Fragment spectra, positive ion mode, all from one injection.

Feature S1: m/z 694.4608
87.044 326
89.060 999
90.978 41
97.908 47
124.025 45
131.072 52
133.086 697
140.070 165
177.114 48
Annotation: Ion C31H68NO15+, likely [M+NH4]+ of C31H64O15; structure open. (p = 0.83). Eluted at 182 s.
Fragment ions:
m/z 87.044 C4H7O2+
m/z 89.060 C4H9O2+
m/z 133.086 C6H13O3+

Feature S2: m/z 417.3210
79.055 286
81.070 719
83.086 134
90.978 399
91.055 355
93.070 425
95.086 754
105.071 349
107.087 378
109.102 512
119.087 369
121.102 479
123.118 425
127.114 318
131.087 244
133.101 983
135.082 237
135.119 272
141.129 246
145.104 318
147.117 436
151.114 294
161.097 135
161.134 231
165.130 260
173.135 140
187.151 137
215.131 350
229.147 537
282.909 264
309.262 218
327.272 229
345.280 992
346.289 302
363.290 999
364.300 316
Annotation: Ion formula probably C23H45O6+. Eluted at 257 s.

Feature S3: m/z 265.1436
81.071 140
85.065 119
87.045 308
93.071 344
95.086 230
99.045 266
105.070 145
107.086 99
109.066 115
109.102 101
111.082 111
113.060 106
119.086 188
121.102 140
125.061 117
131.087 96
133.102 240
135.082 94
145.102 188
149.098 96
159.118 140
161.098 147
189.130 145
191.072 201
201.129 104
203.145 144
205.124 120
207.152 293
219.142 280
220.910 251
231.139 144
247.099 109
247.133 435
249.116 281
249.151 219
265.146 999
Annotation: Losses from the precursor: H2O to 247.133, C6H10O4 to 119.086. Low-mass fragments fit 145.102 C11H13+, 119.086 C9H11+, 113.060 C6H9O2+, 109.102 C8H13+, 107.086 C8H11+, 105.070 C8H9+, 95.086 C7H11+, 85.065 C5H9O+. Eluted at 187 s.

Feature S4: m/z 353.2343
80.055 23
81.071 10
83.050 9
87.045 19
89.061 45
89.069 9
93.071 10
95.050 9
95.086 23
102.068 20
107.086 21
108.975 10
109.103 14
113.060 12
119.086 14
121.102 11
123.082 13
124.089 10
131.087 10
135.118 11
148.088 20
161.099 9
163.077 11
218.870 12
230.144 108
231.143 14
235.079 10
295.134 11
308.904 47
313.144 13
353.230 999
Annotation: Ion formula probably C20H33O5+. A better scan would help confirm this. Eluted at 203 s.

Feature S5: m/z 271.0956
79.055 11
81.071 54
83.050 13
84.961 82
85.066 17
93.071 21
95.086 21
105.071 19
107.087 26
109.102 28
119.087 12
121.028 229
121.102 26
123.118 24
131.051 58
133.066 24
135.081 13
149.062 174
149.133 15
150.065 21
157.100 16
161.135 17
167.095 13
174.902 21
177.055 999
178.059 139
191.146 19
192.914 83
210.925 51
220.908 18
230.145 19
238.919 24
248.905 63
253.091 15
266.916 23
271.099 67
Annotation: Formula candidates: C16H15O4+ (score 0.13, explains 31%). Eluted at 201 s.

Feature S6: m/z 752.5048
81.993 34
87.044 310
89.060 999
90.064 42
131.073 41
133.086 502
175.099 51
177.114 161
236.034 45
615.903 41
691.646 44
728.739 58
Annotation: Ion C34H74NO16+, likely [M+NH4]+ of C34H70O16; structure open. Likely class: Organooxygen compounds. (p = 0.81). Eluted at 195 s.
Fragment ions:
m/z 87.044 C4H7O2+
m/z 89.060 C4H9O2+
m/z 133.086 C6H13O3+
m/z 177.114 C11H15NO+•

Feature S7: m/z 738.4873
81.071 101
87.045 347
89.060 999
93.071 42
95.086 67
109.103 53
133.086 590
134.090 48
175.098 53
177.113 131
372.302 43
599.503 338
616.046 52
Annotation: Ion C33H72NO16+, likely [M+NH4]+ of C33H68O16; structure open. (p = 0.77). Eluted at 183 s.
Fragment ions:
m/z 81.071 C6H9+
m/z 87.045 C4H7O2+
m/z 89.060 C4H9O2+
m/z 95.086 C7H11+
m/z 133.086 C6H13O3+
m/z 177.113 C8H17O4+
Possible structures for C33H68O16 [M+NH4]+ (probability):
CCCOCCOCCOCCOCCOCCOCCOCCOCCOCCOCCOCCOCCOCCOCCOCCO 0.20
other 0.80

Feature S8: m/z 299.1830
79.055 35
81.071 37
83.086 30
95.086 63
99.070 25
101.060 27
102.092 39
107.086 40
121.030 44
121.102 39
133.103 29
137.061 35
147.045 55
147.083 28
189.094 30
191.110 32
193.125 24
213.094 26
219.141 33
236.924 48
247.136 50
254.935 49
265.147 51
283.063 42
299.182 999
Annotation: Composition C14H28NaO5+; not identified further. Another ion of the same compound would help confirm this. Eluted at 166 s.

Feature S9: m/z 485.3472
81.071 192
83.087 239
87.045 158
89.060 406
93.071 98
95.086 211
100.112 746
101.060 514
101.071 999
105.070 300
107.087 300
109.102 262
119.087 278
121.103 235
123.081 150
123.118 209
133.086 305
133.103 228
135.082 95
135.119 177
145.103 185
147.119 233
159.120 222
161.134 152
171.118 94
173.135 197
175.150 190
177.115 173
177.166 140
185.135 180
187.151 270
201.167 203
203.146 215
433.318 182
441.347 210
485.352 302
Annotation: Ion formula probably C27H49O7+. Much of the strong signal is not assigned to this ion. Eluted at 264 s.

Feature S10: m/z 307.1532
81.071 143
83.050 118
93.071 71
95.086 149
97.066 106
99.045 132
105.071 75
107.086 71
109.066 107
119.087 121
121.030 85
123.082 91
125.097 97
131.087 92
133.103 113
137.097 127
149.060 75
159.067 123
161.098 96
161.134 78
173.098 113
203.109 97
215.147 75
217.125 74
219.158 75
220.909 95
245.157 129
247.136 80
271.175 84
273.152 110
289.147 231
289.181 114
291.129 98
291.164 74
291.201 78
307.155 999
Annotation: Ion formula probably C17H23O5+. A better scan would help confirm this. Eluted at 180 s.

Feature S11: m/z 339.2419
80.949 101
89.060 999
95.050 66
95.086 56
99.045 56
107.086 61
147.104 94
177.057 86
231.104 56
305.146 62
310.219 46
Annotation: Low-mass fragments fit 107.086 C8H11+, 95.086 C7H11+, 95.050 C6H7O+, 89.060 C4H9O2+. Often a marker: 89.060 (polyethylene glycol unit); isomers are possible. Eluted at 162 s.

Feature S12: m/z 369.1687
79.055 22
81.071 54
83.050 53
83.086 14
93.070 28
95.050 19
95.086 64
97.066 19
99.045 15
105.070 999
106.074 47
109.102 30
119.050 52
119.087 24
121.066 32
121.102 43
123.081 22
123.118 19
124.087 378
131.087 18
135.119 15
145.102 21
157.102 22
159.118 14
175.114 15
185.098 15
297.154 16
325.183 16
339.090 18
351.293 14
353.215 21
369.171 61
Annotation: Low-mass fragments fit 124.087 C6H10N3+, 105.070 C8H9+, 83.050 C5H7O+, 81.071 C6H9+. Eluted at 265 s.

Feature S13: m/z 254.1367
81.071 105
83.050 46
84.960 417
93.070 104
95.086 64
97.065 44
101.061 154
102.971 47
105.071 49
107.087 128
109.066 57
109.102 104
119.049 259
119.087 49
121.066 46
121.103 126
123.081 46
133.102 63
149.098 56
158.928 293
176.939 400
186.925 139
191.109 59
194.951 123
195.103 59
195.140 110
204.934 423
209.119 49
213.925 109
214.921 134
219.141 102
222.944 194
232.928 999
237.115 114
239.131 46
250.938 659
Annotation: Low-mass fragments fit 109.102 C8H13+, 95.086 C7H11+. Eluted at 156 s.

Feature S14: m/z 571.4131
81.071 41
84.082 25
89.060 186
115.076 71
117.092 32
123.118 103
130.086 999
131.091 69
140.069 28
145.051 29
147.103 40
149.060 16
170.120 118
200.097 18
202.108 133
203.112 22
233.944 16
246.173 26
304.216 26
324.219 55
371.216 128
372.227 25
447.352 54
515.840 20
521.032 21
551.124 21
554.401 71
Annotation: Low-mass fragments fit 130.086 C6H12NO2+, 89.060 C4H9O2+. Often a marker: 89.060 (polyethylene glycol unit); isomers are possible. Eluted at 237 s.

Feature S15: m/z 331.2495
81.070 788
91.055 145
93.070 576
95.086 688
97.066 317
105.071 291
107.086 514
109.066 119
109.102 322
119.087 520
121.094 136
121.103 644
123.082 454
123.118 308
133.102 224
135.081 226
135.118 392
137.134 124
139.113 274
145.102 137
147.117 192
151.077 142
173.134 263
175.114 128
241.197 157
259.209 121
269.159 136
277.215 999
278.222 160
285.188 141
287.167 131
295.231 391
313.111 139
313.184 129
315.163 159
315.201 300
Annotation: Low-mass fragments fit 109.066 C7H9O+, 107.086 C8H11+, 93.070 C7H9+, 91.055 C7H7+, 81.070 C6H9+. Eluted at 205 s.

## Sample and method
Species: Zea mays with Bacillus subtilis
Mass spectrometer: Q-Exactive
Study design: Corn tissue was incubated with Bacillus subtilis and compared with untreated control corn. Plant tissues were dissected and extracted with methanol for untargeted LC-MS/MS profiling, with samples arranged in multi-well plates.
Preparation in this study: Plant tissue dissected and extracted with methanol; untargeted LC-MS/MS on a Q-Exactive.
Material: corn plant tissue
Extract: methanol
Treatment: Bacillus subtilis inoculation
Title: Corn-Bacillus Interaction V
